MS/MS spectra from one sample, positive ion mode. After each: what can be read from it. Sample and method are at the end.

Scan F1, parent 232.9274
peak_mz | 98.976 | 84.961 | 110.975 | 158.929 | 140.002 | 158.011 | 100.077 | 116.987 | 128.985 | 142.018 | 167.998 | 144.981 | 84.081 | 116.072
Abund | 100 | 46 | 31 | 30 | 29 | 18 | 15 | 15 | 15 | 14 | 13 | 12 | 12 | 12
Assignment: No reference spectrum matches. No formula scored well. Eluted at 0.2 min.

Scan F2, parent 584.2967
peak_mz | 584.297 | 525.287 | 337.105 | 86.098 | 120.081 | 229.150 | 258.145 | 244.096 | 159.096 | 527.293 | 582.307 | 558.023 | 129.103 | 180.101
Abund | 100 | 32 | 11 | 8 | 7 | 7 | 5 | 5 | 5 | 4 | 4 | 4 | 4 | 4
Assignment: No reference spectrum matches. No formula scored well. By mass alone: 129.103 C6H13N2O+. Eluted at 3.4 min.

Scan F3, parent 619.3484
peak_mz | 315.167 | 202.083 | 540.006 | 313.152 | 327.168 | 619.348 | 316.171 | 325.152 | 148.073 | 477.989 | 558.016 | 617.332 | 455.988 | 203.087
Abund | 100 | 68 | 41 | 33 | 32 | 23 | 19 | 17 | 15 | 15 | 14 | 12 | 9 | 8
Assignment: Assigned ions: 313.152 C16H22N2NaO3+, 202.083 C10H13NNaO2+. [M+Na]+ of C33H48N4O6, probably Stercobilinogen, CCC1C(=O)NC(Cc2[nH]c(Cc3[nH]c(CC4NC(=O)C(C)C4CC)c(C)c3CCC(=O)O)c(CCC(=O)O)c2C)C1C. (p = 0.71). Eluted at 5.4 min.
Candidates for C33H48N4O6 [M+Na]+, with the chance of each: Stercobilinogen, CCC1C(=O)NC(Cc2[nH]c(Cc3[nH]c(CC4NC(=O)C(C)C4CC)c(C)c3CCC(=O)O)c(CCC(=O)O)c2C)C1C (0.71) | not listed (0.29)

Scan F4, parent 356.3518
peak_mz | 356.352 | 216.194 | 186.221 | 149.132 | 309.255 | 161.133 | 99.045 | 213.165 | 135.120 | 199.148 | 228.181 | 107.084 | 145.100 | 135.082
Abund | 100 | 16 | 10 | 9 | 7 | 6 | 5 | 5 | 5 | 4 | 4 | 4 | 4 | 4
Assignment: Main product ions: 186.221 C12H28N+, 161.133 C12H17+, 149.132 C11H17+. Ion formula probably C22H46NO2+. Eluted at 5.8 min.

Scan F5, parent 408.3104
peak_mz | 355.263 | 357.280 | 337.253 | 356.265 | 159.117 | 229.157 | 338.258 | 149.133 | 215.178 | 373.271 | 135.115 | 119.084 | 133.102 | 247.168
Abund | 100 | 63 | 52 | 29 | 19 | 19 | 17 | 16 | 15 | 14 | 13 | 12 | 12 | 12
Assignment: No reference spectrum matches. Candidate ion formulas, none certain: C24H42NO4+, score 0.75. Under C24H42NO4+: fragment formulas: 355.263 C24H35O2+, 337.253 C24H33O+, 159.117 C12H15+, 149.133 C11H17+. Eluted at 6.0 min.

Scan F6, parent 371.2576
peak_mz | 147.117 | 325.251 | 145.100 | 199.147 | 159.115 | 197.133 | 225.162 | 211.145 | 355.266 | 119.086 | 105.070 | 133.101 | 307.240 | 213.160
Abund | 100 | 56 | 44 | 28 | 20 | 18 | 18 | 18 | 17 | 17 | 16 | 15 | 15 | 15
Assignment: Ion formula C24H35O3+; adduct and structure open. Likely class: Steroids and steroid derivatives. A better scan would help confirm this. (p = 0.98). Eluted at 5.7 min.

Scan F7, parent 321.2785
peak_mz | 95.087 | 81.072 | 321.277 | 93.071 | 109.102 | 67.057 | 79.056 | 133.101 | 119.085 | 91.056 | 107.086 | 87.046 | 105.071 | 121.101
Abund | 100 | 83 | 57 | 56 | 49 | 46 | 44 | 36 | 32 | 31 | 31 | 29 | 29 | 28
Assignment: Ion formula C21H37O2+; adduct and structure open. A better scan would help confirm this. Eluted at 7.5 min.

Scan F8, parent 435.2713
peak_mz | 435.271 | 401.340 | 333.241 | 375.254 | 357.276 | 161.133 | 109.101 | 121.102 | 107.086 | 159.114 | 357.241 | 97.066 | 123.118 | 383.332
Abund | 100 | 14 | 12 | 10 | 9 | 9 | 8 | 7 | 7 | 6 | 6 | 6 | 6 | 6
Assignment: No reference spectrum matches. No formula scored well. By mass alone: 109.101 C8H13+, 107.086 C8H11+. Eluted at 6.0 min.

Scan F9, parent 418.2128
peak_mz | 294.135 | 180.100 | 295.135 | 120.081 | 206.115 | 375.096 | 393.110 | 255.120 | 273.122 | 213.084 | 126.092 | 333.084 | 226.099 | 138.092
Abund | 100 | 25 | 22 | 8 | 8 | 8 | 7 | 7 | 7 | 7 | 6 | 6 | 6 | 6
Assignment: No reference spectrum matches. No formula scored well. By mass alone: 126.092 C7H12NO+, 120.081 C8H10N+. Eluted at 4.0 min.

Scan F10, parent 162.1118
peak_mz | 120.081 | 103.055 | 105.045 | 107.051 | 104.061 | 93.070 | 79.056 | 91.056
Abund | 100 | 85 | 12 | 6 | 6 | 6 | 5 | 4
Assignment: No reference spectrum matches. No formula scored well. Eluted at 0.5 min.

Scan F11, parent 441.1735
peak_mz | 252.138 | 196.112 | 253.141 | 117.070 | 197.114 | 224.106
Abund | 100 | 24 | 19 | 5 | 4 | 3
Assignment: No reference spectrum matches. Candidate ion formulas, none certain: C20H26N4NaO6+, score 0.08. Eluted at 5.0 min.

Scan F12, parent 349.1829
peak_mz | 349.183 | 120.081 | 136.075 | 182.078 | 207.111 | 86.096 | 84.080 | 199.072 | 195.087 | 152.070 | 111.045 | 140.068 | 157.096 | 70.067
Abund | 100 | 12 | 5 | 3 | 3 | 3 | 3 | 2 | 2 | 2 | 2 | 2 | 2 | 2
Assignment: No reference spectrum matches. No formula scored well. By mass alone: 120.081 C8H10N+, 86.096 C5H12N+, 84.080 C5H10N+. Eluted at 2.8 min.

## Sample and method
Organism or sample type: Homo sapiens
Instrument: maXis
Preparation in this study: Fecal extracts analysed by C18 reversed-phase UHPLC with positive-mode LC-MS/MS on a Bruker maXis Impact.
This injection: time: post supplementation; material: feces; treatment: ketone supplementation with ketogenic diet; method: C18 RP-UHPLC, positive mode, Bruker maXis Impact
Title: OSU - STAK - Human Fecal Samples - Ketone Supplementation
